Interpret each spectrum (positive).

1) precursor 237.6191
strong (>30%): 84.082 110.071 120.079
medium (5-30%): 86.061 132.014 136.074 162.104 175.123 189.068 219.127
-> Formula: undetermined. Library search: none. Retention time: 1.5 min.

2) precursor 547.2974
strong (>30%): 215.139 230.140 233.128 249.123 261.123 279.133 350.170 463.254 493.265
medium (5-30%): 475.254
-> Neutral losses: 3 H2O to 493.265. Formula candidates: C24H43N4O10+ (97% of fragment height). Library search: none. Retention time: 2.5 min.

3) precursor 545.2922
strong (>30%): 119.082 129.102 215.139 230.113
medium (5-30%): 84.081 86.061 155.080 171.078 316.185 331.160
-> C23H41N6O9+; most likely C23H40N6O9 as [M+H]+. No structure assigned. This scan alone may not settle the call. Retention time: 2.3 min.
Peak assignments: 331.160 = C13H23N4O6+; 230.113 = C9H16N3O4+; 215.139 = C10H19N2O3+; 155.080 = C5H9N5O+•; 129.102 = C6H13N2O+; 119.082 = C4H11N2O2+; 84.081 = C5H10N+

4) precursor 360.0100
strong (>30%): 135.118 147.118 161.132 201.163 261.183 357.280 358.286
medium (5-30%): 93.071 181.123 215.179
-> By mass alone: 135.118 C10H15+, 93.071 C7H9+. Formula: undetermined. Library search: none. Retention time: 6.0 min.

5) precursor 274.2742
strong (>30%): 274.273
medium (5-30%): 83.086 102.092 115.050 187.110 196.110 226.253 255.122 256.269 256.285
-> Composition C16H36NO2+; not identified further. Retention time: 6.7 min.

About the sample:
Acquired on: maXis
Preparation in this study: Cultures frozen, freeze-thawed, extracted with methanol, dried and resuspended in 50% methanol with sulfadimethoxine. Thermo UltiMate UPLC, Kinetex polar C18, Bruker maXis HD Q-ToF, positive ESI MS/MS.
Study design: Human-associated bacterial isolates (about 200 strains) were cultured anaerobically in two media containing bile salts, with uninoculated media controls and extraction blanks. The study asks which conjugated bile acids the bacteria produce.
Sample metadata: method: polar C18 reverse phase, positive ESI, maXis Q-ToF; run type: medium control; medium: reinforced clostridial medium with bile salts; strain: Propionibacterium acnes HL067PA1; time: 72 h anaerobic incubation; extract: methanol
Data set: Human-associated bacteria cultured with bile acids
